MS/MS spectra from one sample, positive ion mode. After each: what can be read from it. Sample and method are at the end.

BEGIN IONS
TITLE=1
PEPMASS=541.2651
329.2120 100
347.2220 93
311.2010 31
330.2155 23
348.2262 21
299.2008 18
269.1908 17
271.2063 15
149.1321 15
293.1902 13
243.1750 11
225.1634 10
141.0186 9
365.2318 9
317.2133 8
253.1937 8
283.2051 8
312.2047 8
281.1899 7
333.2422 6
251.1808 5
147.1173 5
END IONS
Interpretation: [M+H]+ of C27H40O11; a weak lead is CC12CCC(OC3OC(C(=O)O)C(O)C(O)C3O)CC1CCC1C2C(=O)CC2(C)C1CCC2(O)C(=O)CO or something close to it. RT = 4.1 min.
Structure candidates for C27H40O11 [M+H]+, most likely first: CC12CCC(OC3OC(C(=O)O)C(O)C(O)C3O)CC1CCC1C2C(=O)CC2(C)C1CCC2(O)C(=O)CO: 0.33 | CC12CCC(O)CC1CCC1C2C(=O)CC2(C)C1CCC2(O)C(=O)COC1OC(C(=O)O)C(O)C(O)C1O: 0.23 | none of these: 0.44
Peaks: 365.2318: C21H33O5+ | 347.2220: C21H31O4+ | 333.2422: C21H33O3+ | 329.2120: C21H29O3+ | 317.2133: C20H29O3+ | 311.2010: C21H27O2+ | 299.2008: C20H27O2+ | 293.1902: C21H25O+ | 281.1899: C20H25O+ | 271.2063: C19H27O+ | 269.1908: C19H25O+ | 251.1808: C19H23+ | 243.1750: C17H23O+ | 149.1321: C11H17+ | 147.1173: C11H15+ | 141.0186: C6H5O4+

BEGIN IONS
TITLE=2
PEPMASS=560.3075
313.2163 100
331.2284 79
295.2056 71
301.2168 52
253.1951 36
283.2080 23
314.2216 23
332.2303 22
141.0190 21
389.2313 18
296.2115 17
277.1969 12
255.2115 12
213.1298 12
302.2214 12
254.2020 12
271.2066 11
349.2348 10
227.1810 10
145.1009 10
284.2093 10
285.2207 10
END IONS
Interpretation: Ion formula probably C27H46NO11+. RT = 4.1 min.
Structure candidates for C27H42O11 [M+NH4]+, most likely first: CC12CCC(O)CC1CCC1C2C(O)CC2(C)C1CCC2(O)C(=O)COC1OC(C(=O)O)C(O)C(O)C1O: 0.23 | CC12CCC(OC3OC(C(=O)O)C(O)C(O)C3O)CC1CCC1C2C(O)CC2(C)C1CCC2(O)C(=O)CO: 0.05 | none of these: 0.72
Peaks: 331.2284: C21H31O3+ | 301.2168: C20H29O2+ | 295.2056: C21H27O+ | 283.2080: C20H27O+ | 277.1969: C21H25+ | 271.2066: C19H27O+ | 255.2115: C19H27+ | 253.1951: C19H25+ | 227.1810: C17H23+ | 145.1009: C11H13+ | 141.0190: C6H5O4+

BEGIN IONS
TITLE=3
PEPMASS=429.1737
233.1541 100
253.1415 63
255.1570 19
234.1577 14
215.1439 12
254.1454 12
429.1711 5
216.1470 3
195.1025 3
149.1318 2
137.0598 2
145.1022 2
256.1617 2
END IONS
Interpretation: Ion C18H30NaO10+, likely [M+Na]+ of C18H30O10; structure open. A better scan would help confirm this. RT = 3.6 min.
Peaks: 429.1711: precursor | 255.1570: C12H24NaO4+ | 253.1415: C12H22NaO4+ | 233.1541: C15H21O2+ | 215.1439: C15H19O+

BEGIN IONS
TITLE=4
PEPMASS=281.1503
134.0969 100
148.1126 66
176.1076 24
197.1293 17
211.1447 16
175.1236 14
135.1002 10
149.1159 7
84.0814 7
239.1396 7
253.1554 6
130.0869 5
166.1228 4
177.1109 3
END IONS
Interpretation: Ion C14H21N2O4+, likely [M+H]+ of C14H20N2O4; structure open. RT = 3.6 min.
Structure candidates for C14H20N2O4 [M+H]+, most likely first: CC(=O)NC(CCCCn1c(C)ccc1C=O)C(=O)O (in silico): 0.17 | none of these: 0.83
Peaks: 253.1554: C13H21N2O3+ loss of CO | 239.1396: C12H19N2O3+ loss of C2H2O | 211.1447: C11H19N2O2+ loss of C3H2O2 | 197.1293: C10H17N2O2+ loss of C4H4O2 | 176.1076: C11H14NO+ | 175.1236: C11H15N2+ | 166.1228: C10H16NO+ | 148.1126: C10H14N+ | 134.0969: C9H12N+ | 130.0869: C6H12NO2+ | 84.0814: C5H10N+

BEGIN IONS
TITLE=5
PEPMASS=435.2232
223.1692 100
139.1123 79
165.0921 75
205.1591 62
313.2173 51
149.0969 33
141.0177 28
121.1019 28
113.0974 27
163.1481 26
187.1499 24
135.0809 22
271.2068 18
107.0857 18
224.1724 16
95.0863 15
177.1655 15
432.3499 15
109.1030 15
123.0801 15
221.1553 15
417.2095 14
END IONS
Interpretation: Ion C20H35O10+, likely [M+H]+ of C20H34O10; structure open. RT = 4.1 min.
Peaks: 271.2068: C19H27O+ | 223.1692: C14H23O2+ | 221.1553: C14H21O2+ | 205.1591: C14H21O+ | 165.0921: C10H13O2+ | 163.1481: C12H19+ | 149.0969: C10H13O+ | 139.1123: C9H15O+ | 135.0809: C9H11O+ | 123.0801: C8H11O+ | 121.1019: C9H13+ | 113.0974: C7H13O+ | 107.0857: C8H11+ | 95.0863: C7H11+

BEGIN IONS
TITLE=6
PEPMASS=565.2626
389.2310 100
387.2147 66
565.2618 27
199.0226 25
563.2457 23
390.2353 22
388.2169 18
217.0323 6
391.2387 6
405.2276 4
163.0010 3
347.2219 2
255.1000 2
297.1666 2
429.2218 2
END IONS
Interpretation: Ion C27H42NaO11+, likely [M+Na]+ of C27H42O11; structure open. RT = 4.0 min.
Structure candidates for C27H42O11 [M+Na]+, most likely first: Cortolone-3-glucuronide, CC12CC(OC3OC(C(=O)O)C(O)C(O)C3O)CCC1CCC1C2C(=O)CC2(C)C1CCC2(O)C(O)CO: 0.46 | CC12CCC(O)CC1CCC1C2C(O)CC2(C)C1CCC2(O)C(=O)COC1OC(C(=O)O)C(O)C(O)C1O: 0.06 | CC12CCC(OC3OC(C(=O)O)C(O)C(O)C3O)CC1CCC1C2C(O)CC2(C)C1CCC2(O)C(=O)CO: 0.04 | none of these: 0.44
Peaks: 565.2618: precursor | 389.2310: C21H34NaO5+ | 387.2147: C21H32NaO5+ | 217.0323: C6H10NaO7+ | 199.0226: C6H8NaO6+

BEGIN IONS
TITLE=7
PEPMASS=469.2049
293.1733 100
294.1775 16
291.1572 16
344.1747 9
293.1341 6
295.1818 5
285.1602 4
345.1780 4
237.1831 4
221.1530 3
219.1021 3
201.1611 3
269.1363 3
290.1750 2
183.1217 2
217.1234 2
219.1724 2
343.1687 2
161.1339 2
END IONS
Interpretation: Ion formula probably C21H34NaO10+. RT = 3.9 min.
Peaks: 293.1733: C15H26NaO4+ | 291.1572: C15H24NaO4+

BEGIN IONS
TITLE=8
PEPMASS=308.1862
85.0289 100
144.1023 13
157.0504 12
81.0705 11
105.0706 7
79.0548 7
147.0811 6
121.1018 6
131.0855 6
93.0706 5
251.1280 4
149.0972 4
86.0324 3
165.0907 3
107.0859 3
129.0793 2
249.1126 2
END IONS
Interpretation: Tentatively the lipid CAR 10:4 (C17H25NO4, [M+H]+). RT = 4.0 min.
Peaks: 251.1280: C14H19O4+ loss of C3H7N | 157.0504: C7H9O4+ | 149.0972: C10H13O+ | 147.0811: C10H11O+ | 144.1023: C7H14NO2+ | 131.0855: C10H11+ | 121.1018: C9H13+ | 105.0706: C8H9+ | 93.0706: C7H9+ | 85.0289: C4H5O2+ | 81.0705: C6H9+ | 79.0548: C6H7+

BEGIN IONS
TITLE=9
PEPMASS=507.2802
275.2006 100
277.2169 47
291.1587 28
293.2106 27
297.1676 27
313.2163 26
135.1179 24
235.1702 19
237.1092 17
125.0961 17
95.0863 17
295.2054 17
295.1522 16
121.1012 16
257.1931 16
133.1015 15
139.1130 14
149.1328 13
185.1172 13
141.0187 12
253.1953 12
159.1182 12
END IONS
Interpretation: Ion C24H43O11+, likely [M+H]+ of C24H42O11; structure open. A better scan would help confirm this. RT = 4.0 min.
Peaks: 313.2163: C21H29O2+ | 295.2054: C21H27O+ | 277.2169: C18H29O2+ | 275.2006: C18H27O2+ | 253.1953: C19H25+ | 235.1702: C15H23O2+ | 185.1172: C10H17O3+ | 159.1182: C12H15+ | 149.1328: C11H17+ | 141.0187: C6H5O4+ | 139.1130: C9H15O+ | 135.1179: C10H15+ | 133.1015: C10H13+ | 125.0961: C8H13O+ | 121.1012: C9H13+ | 95.0863: C7H11+

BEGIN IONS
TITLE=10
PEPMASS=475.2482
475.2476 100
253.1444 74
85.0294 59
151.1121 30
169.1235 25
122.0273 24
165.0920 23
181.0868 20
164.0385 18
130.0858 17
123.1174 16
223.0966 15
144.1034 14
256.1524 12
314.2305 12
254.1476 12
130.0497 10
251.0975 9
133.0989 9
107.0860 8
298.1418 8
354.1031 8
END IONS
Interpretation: Ion C22H39N2O7S+, likely [M+H]+ of C22H38N2O7S; structure open. RT = 4.1 min.
Structure candidates for C22H38N2O7S [M+H]+, most likely first: CCCCCC=CC(CC(=O)OC(CC(=O)[O-])C[N+](C)(C)C)SCC(NC(C)=O)C(=O)O (in silico): 0.17 | none of these: 0.83
Peaks: 475.2476: precursor | 298.1418: C15H22O6+• | 253.1444: C14H21O4+ | 251.0975: C13H17NO2S+• | 223.0966: C12H15O4+ | 181.0868: C10H13O3+ | 169.1235: C10H17O2+ | 165.0920: C10H13O2+ | 164.0385: C5H10NO3S+ | 151.1121: C10H15O+ | 144.1034: C7H14NO2+ | 130.0858: C6H12NO2+ | 130.0497: C5H8NO3+ | 123.1174: C9H15+ | 122.0273: C3H8NO2S+ | 107.0860: C8H11+ | 85.0294: C4H5O2+

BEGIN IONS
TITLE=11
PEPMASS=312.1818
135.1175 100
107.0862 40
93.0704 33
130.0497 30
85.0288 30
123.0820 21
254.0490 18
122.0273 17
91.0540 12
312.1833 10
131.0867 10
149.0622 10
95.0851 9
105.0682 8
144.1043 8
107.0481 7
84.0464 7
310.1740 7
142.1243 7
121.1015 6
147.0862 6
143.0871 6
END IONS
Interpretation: Ion formula probably C16H26NO5+. RT = 3.7 min.
Peaks: 312.1833: precursor | 143.0871: C11H11+ | 135.1175: C10H15+ | 131.0867: C10H11+ | 130.0497: C5H8NO3+ | 121.1015: C9H13+ | 107.0862: C8H11+ | 95.0851: C7H11+ | 93.0704: C7H9+ | 91.0540: C7H7+ | 85.0288: C4H5O2+

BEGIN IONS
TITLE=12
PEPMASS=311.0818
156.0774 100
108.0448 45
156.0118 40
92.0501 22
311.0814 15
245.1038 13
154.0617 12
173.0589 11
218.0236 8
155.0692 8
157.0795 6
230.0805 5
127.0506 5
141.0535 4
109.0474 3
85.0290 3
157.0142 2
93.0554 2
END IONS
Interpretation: Likely Sulfadimethoxine, COc1cc(NS(=O)(=O)c2ccc(N)cc2)nc(OC)n1 (C12H14N4O4S, [M+H]+). Likely class: Benzene and substituted derivatives. RT = 3.9 min.
Structure candidates for C12H14N4O4S [M+H]+, most likely first: Sulfadimethoxine, COc1cc(NS(=O)(=O)c2ccc(N)cc2)nc(OC)n1: 0.79 | sulphamoprine, COc1cc(OC)nc(NS(=O)(=O)c2ccc(N)cc2)n1: 0.09 | Sulfadoxine, COc1ncnc(NS(=O)(=O)c2ccc(N)cc2)c1OC: 0.05 | none of these: 0.07
Peaks: 311.0814: precursor | 245.1038: C12H13N4O2+ loss of H2O2S | 218.0236: C6H8N3O4S+ from *S(=O)(=O)Nc1cc(OC)nc(OC)n1 | 173.0589: C9H7N3O+• | 156.0774: C6H10N3O2+ from *Nc1cc(OC)nc(OC)n1 | 156.0118: C6H6NO2S+ from *S(=O)(=O)c1ccc(N)cc1 | 154.0617: C6H8N3O2+ from *Nc1cc(OC)nc(OC)n1 | 127.0506: C5H7N2O2+ | 108.0448: C6H6NO+ | 92.0501: C6H6N+ from *c1ccc(N)cc1

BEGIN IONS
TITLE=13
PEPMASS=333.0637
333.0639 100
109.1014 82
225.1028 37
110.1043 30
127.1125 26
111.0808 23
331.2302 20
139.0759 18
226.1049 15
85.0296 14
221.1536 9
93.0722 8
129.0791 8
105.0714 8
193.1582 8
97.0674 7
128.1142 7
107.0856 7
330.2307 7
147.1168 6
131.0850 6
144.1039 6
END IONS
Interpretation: Likely Sulfadimethoxine, COc1cc(NS(=O)(=O)c2ccc(N)cc2)nc(OC)n1 (C12H14N4O4S, [M+Na]+). Likely class: Benzene and substituted derivatives. This ion alone may not settle the call. RT = 3.9 min.
Peaks: 333.0639: precursor | 139.0759: C8H11O2+ | 111.0808: C7H11O+ | 109.1014: C8H13+ | 107.0856: C8H11+ | 85.0296: C4H5O2+

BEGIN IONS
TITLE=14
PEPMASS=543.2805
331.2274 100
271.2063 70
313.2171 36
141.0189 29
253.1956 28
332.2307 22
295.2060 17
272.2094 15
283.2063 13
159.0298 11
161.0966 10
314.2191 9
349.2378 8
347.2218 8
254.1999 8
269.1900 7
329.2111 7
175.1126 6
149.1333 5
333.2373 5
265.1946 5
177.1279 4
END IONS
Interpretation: [M+H]+ of C27H42O11; a weak lead is Cortolone-3-glucuronide, CC12CC(OC3OC(C(=O)O)C(O)C(O)C3O)CCC1CCC1C2C(=O)CC2(C)C1CCC2(O)C(O)CO or something close to it. Likely class: Steroids and steroid derivatives. RT = 4.0 min.
Structure candidates for C27H42O11 [M+H]+, most likely first: CC12CCC(OC3OC(C(=O)O)C(O)C(O)C3O)CC1CCC1C2C(=O)CC2(C)C1CCC2(O)C(O)CO: 0.23 | Cortolone-3-glucuronide, CC12CC(OC3OC(C(=O)O)C(O)C(O)C3O)CCC1CCC1C2C(=O)CC2(C)C1CCC2(O)C(O)CO: 0.13 | CC12CCC(O)CC1CCC1C2C(O)CC2(C)C1CCC2(O)C(=O)COC1OC(C(=O)O)C(O)C(O)C1O: 0.05 | none of these: 0.59
Peaks: 349.2378: C21H33O4+ | 347.2218: C21H31O4+ | 331.2274: C21H31O3+ | 329.2111: C21H29O3+ | 313.2171: C21H29O2+ | 295.2060: C21H27O+ | 283.2063: C20H27O+ | 271.2063: C19H27O+ | 269.1900: C19H25O+ | 253.1956: C19H25+ | 175.1126: C12H15O+ | 161.0966: C11H13O+ | 159.0298: C6H7O5+ | 149.1333: C11H17+ | 141.0189: C6H5O4+

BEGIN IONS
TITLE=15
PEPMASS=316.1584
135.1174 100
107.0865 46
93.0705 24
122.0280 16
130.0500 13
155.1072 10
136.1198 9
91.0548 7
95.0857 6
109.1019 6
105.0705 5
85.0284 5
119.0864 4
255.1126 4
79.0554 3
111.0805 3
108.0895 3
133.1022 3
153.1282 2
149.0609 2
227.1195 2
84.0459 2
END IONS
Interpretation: Ion formula probably C15H26NO4S+. A better scan would help confirm this. RT = 3.6 min.
Peaks: 155.1072: C9H15O2+ | 135.1174: C10H15+ | 130.0500: C5H8NO3+ | 122.0280: C3H8NO2S+ | 109.1019: C8H13+ | 107.0865: C8H11+ | 105.0705: C8H9+ | 95.0857: C7H11+ | 93.0705: C7H9+ | 91.0548: C7H7+ | 85.0284: C4H5O2+

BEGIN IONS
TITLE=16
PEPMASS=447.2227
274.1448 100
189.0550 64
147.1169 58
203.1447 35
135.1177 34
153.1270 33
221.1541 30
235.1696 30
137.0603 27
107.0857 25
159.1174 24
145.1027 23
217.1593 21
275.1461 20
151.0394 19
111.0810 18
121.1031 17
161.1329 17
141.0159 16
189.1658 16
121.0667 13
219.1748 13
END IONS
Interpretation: The ion is C21H35O10+. RT = 3.9 min.
Peaks: 235.1696: C15H23O2+ | 221.1541: C14H21O2+ | 219.1748: C15H23O+ | 217.1593: C15H21O+ | 203.1447: C14H19O+ | 189.0550: C11H9O3+ | 161.1329: C12H17+ | 159.1174: C12H15+ | 151.0394: C8H7O3+ | 147.1169: C11H15+ | 145.1027: C11H13+ | 137.0603: C8H9O2+ | 135.1177: C10H15+ | 111.0810: C7H11O+ | 107.0857: C8H11+

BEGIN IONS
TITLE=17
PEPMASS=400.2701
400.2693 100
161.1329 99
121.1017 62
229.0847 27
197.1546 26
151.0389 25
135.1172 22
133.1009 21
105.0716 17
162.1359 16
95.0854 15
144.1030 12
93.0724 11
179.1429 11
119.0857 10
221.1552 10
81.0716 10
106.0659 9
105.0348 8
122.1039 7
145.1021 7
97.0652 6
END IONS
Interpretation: Tentatively the lipid CAR 14:2;O2 (C21H37NO6, [M+H]+). RT = 4.0 min.
Peaks: 400.2693: precursor | 221.1552: C14H21O2+ | 197.1546: C12H21O2+ | 179.1429: C12H19O+ | 161.1329: C12H17+ | 151.0389: C8H7O3+ | 145.1021: C11H13+ | 144.1030: C7H14NO2+ | 135.1172: C10H15+ | 133.1009: C10H13+ | 121.1017: C9H13+ | 119.0857: C9H11+ | 106.0659: C7H8N+ | 105.0348: C7H5O+ | 97.0652: C6H9O+ | 95.0854: C7H11+

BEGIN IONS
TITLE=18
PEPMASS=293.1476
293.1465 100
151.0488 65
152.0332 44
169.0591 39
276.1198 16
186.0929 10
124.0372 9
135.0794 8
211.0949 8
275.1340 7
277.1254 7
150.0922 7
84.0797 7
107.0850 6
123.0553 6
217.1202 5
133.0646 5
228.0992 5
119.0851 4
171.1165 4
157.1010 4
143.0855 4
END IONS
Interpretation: Fragments with one fitting formula: 157.1010 C12H13+, 150.0922 C9H12NO+, 143.0855 C11H11+. Candidate ion formulas, none certain: C13H22N2NaO4+ (68% of fragment height). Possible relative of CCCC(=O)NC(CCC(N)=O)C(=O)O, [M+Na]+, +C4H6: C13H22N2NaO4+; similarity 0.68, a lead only. RT = 3.5 min

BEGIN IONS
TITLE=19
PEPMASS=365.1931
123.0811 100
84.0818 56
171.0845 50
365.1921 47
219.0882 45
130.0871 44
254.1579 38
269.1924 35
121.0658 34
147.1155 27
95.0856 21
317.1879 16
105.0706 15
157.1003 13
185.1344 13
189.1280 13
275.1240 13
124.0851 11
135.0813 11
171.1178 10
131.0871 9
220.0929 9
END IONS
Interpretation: Ion formula probably C16H33N2O3S2+. RT = 3.8 min.
Structure candidates for C16H32N2O3S2 [M+H]+, most likely first: CSCCC(CCCCC(=O)NCCCCC(N)C(=O)O)SC (in silico): 0.12 | none of these: 0.88
Peaks: 365.1921: precursor | 254.1579: C14H24NOS+ | 219.0882: C10H19OS2+ | 189.1280: C13H17O+ | 171.1178: C13H15+ | 171.0845: C9H15OS+ | 135.0813: C9H11O+ | 130.0871: C6H12NO2+ | 123.0811: C8H11O+ | 121.0658: C8H9O+ | 105.0706: C8H9+ | 95.0856: C7H11+ | 84.0818: C5H10N+

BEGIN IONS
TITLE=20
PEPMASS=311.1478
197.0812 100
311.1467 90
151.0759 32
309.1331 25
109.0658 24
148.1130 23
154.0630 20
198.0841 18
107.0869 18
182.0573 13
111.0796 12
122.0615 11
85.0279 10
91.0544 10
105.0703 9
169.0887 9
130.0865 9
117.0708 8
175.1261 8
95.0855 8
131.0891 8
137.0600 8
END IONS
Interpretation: Fragments with one fitting formula: 148.1130 C10H14N+, 117.0708 C9H9+, 109.0658 C7H9O+, 105.0703 C8H9+, 95.0855 C7H11+, 91.0544 C7H7+. RT = 3.6 min

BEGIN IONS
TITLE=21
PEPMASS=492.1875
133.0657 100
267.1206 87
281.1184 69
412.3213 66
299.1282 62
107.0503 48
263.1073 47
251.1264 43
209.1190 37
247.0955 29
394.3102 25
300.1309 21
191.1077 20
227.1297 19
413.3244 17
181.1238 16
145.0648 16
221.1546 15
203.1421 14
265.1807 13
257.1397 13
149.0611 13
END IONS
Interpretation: The ion is C24H30NO10+. A better scan would help confirm this. RT = 3.8 min.
Peaks: 299.1282: C18H19O4+ | 281.1184: C18H17O3+ | 265.1807: C16H25O3+ | 263.1073: C18H15O2+ | 257.1397: C13H21O5+ | 227.1297: C12H19O4+ | 221.1546: C14H21O2+ | 209.1190: C12H17O3+ | 191.1077: C12H15O2+ | 181.1238: C11H17O2+ | 149.0611: C9H9O2+ | 145.0648: C10H9O+ | 133.0657: C9H9O+ | 107.0503: C7H7O+

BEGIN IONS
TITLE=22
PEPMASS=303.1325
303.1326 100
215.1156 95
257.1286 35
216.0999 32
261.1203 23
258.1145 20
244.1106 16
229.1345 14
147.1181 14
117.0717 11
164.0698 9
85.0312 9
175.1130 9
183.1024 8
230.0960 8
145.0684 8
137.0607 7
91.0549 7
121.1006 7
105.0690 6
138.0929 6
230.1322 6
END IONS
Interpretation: Ion formula probably C14H20N2NaO4+. RT = 3.7 min.
Peaks: 303.1326: precursor | 229.1345: C14H17N2O+ loss of H3NaO3 | 216.0999: C11H15NNaO2+ loss of C3H5NO2 | 215.1156: C11H16N2NaO+ loss of C3H4O3 | 183.1024: C10H15O3+ | 175.1130: C12H15O+ | 164.0698: C7H11NNaO2+ | 147.1181: C11H15+ | 137.0607: C8H9O2+ | 91.0549: C7H7+

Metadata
Organism: Homo sapiens
Instrument: maXis
Sample: material: urine; treatment: before probiotic supplement; method: C18 RP-UHPLC, positive, Bruker maXis Impact; clinical group: pregnant
Study: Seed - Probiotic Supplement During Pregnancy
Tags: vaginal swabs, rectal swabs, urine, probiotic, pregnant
